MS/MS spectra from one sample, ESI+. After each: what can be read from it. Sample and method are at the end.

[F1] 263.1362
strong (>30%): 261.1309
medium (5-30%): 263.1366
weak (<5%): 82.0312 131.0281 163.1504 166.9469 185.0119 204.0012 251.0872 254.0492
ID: Tentative composition C12H20N2NaO3+. Another ion of the same compound would help confirm this. Retention 2.0 min.

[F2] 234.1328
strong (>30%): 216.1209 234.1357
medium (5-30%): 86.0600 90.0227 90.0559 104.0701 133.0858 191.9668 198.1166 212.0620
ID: Losses from the precursor: H2O to 216.1209. By mass alone: 133.0858 C6H13O3+, 104.0701 C4H10NO2+, 86.0600 C4H8NO+. Often a marker: 133.0858 (polyethylene glycol unit); isomers are possible. Formula: undetermined. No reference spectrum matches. Retention 2.0 min.

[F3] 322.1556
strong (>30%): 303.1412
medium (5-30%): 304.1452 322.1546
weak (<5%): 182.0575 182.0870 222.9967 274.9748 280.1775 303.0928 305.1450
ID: Tentative composition C19H20N3O2+. A better scan would help confirm this. Retention 2.1 min.

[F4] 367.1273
strong (>30%): 321.1206 [C19H17N2O3+ (CH2O2 lost)]
medium (5-30%): 163.0250 189.0427 207.0509 233.0723 251.0779 251.1571 277.0937 [C14H15NO5+•] 322.1264 367.1284 [precursor]
ID: Likely formula C20H18N2O5 ([M+H]+, ion C20H19N2O5+). A better scan would help confirm this. Retention 2.2 min.

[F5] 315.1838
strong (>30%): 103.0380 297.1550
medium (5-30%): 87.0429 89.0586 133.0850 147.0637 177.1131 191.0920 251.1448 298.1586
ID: Reads as magnesium adduct ion (MgC15H31O3S+). Retention 2.2 min.

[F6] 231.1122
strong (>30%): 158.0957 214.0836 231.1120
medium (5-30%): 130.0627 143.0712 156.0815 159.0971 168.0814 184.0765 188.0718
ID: Ion formula C13H15N2O2+; adduct and structure open. A better scan would help confirm this. Retention 2.3 min.

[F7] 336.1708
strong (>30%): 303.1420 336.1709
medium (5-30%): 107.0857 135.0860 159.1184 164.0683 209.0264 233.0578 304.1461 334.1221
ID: Tentative composition C20H22N3O2+. Retention 2.3 min.

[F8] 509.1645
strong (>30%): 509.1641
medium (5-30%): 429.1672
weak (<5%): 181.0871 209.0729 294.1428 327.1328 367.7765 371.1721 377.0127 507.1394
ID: Tentative composition C22H30NaO12+. A better scan would help confirm this. Retention 2.3 min.

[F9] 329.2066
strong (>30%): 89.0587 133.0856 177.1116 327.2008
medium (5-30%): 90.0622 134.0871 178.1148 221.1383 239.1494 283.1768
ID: By mass alone: 133.0856 C6H13O3+, 89.0587 C4H9O2+. Often a marker: 133.0856 (polyethylene glycol unit), 89.0587 (polyethylene glycol unit); isomers are possible. Formula: undetermined. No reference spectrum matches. Retention 2.4 min.

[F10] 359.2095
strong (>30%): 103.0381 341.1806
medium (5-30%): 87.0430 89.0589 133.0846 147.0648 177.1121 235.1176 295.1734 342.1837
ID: Reads as magnesium adduct ion (MgC17H35O4S+). Retention 2.4 min.

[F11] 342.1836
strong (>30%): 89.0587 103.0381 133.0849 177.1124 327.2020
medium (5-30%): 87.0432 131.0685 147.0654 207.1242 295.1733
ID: Reads as magnesium adduct ion (MgC18H28N3S+). Retention 2.4 min.

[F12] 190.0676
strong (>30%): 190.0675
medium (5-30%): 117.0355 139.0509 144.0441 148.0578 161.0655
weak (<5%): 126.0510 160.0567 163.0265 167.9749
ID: Losses from the precursor: CH2O to 160.0567, CH2O2 + H2O to 126.0510. Formula: undetermined. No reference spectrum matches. Retention 2.4 min.

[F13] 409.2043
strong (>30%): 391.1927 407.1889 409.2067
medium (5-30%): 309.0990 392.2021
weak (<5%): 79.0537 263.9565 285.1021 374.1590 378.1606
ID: Losses from the precursor: H2O to 391.1927, CH5N to 378.1606. Formula candidates: C25H30ClN2O+ (score 0.57, explains 57%). If right, neutral C25H29ClN2O, [M+H]+. If C25H30ClN2O+: assigned ions: 391.1927 C25H28ClN2+, 378.1606 C24H25ClNO+, 285.1021 C18H18ClO+, 79.0537 C6H7+. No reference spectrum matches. Retention 2.4 min.

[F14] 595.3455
strong (>30%): 309.1650 [C15H26NaO5+]
medium (5-30%): 310.1689
weak (<5%): 197.1498 231.0721 271.0917 295.1078 306.0708 364.1556 450.2281 481.2517
ID: Tentative composition C30H52NaO10+. A better scan would help confirm this. Retention 2.5 min.

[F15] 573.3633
strong (>30%): 251.1637 [C15H23O3+] 269.1735 [C15H25O4+]
medium (5-30%): 149.0993 187.1483 [C14H19+] 191.1451 225.0626 228.9136 270.1804 296.7987 357.1148
ID: Tentative composition C30H53O10+. A better scan would help confirm this. Retention 2.5 min.

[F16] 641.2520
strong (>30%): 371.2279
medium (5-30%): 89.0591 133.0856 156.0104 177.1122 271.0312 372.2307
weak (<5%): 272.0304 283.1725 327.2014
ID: By mass alone: 133.0856 C6H13O3+, 89.0591 C4H9O2+. Often a marker: 133.0856 (polyethylene glycol unit), 89.0591 (polyethylene glycol unit); isomers are possible. Formula: undetermined. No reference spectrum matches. Retention 2.5 min.

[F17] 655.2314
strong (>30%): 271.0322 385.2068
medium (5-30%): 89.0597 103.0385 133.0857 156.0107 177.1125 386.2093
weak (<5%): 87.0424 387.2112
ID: By mass alone: 133.0857 C6H13O3+, 103.0385 C4H7O3+, 89.0597 C4H9O2+. Formula: undetermined. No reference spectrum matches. Retention 2.6 min.

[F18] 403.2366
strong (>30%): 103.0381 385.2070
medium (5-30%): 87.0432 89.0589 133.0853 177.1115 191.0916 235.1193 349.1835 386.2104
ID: Reads as magnesium adduct ion (MgC14H36N4O6Na+). Retention 2.6 min.

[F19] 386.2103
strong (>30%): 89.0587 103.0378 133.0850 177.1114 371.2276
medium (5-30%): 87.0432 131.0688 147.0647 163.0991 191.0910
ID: Reads as magnesium adduct ion (MgC13H34N2O9+). Retention 2.6 min.

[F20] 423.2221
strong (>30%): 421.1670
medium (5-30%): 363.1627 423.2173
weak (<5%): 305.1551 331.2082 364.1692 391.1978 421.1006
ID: Tentative composition C26H32ClN2O+. A better scan would help confirm this. Much of the strong signal is not assigned to this ion. Retention 2.6 min.

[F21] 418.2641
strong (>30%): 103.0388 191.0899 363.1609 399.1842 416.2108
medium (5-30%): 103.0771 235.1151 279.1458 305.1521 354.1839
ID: By mass alone: 103.0388 C4H7O3+. Formula: undetermined. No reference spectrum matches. Retention 2.6 min.

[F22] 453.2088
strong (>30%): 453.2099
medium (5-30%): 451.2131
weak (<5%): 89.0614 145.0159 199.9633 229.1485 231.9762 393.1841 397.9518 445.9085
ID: Ion formula C18H38KO10+; adduct and structure open. Another ion of the same compound would help confirm this. Retention 2.6 min.

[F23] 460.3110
strong (>30%): 415.2527 [C18H39O10+ (C2H7N lost)] 460.3132 [precursor]
medium (5-30%): 89.0574 133.0851 [C6H13O3+] 177.1111 [C8H17O4+] 221.1461 371.2326 416.2501
weak (<5%): 131.0717 142.0823
ID: Likely formula C20H42O10 ([M+NH4]+, ion C20H46NO10+). Class: Organooxygen compounds. A better scan would help confirm this. Retention 2.6 min.
Chance of each structure for C20H42O10 [M+NH4]+: PEG-10EO, CCOCCOCCOCCOCCOCCOCCOCCOCCOCCO 0.39; other 0.61

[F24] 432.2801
strong (>30%): 89.0587 [C4H9O2+] 133.0851 [C6H13O3+] 415.2533 [C18H39O10+ (NH3 lost)] 432.2803 [precursor]
medium (5-30%): 177.1116 [C8H17O4+] 221.1376 [C10H21O5+] 416.2575
weak (<5%): 227.1042 371.2270 [C16H35O9+ (C2H7NO lost)] 417.2582
ID: [M+NH4]+ of C18H38O10, probably Nonaethylene glycol, OCCOCCOCCOCCOCCOCCOCCOCCOCCO. Class: Organooxygen compounds. Retention 2.7 min.
Chance of each structure for C18H38O10 [M+NH4]+: Nonaethylene glycol, OCCOCCOCCOCCOCCOCCOCCOCCOCCO 0.87; other 0.13

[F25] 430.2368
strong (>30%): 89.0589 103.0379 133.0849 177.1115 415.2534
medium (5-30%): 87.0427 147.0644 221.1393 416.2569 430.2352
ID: By mass alone: 103.0379 C4H7O3+, 89.0589 C4H9O2+, 87.0427 C4H7O2+. Often a marker: 89.0589 (polyethylene glycol unit); isomers are possible. Formula: undetermined. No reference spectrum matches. Retention 2.7 min.

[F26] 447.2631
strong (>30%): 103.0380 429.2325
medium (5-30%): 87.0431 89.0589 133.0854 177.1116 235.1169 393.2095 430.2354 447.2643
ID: By mass alone: 103.0380 C4H7O3+, 89.0589 C4H9O2+, 87.0431 C4H7O2+. Often a marker: 89.0589 (polyethylene glycol unit); isomers are possible. Formula: undetermined. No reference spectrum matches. Retention 2.7 min.

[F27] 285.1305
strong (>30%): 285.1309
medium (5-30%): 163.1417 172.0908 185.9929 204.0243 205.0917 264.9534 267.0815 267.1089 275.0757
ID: Ion formula C12H22NaO6+; adduct and structure open. Another ion of the same compound would help confirm this. Retention 2.7 min.

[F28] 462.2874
strong (>30%): 89.0589 [C4H9O2+] 133.0852 [C6H13O3+] 177.1122 [C8H17O4+] 459.2799 460.2844
medium (5-30%): 87.0433 [C4H7O2+] 90.0621 134.0886 178.1143 221.1385 [C10H21O5+]
ID: Tentative composition C19H44NO11+. A better scan would help confirm this. Retention 2.8 min.
Chance of each structure for C19H40O11 [M+NH4]+: OCCOCCOCCOCCOCCOCCOCCOCCOCCOCO 0.18; other 0.82

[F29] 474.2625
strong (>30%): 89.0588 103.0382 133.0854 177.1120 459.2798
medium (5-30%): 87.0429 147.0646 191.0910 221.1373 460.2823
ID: By mass alone: 103.0382 C4H7O3+, 89.0588 C4H9O2+, 87.0429 C4H7O2+. Often a marker: 89.0588 (polyethylene glycol unit); isomers are possible. Formula: undetermined. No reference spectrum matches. Retention 2.8 min.

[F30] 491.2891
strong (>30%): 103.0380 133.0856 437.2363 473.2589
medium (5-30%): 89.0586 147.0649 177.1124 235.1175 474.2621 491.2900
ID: Tentative composition C28H44O5P+. The call may need more than this one scan. Retention 2.8 min.

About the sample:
Sample origin: Homo sapiens
Instrument: maXis
Study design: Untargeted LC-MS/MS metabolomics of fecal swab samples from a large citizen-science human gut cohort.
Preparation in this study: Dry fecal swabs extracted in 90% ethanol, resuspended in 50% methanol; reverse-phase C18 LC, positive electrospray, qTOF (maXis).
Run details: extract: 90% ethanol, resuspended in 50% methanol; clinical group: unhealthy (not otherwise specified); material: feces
Title: AmericanGut3K dataset
Keywords: Fecal
MassIVE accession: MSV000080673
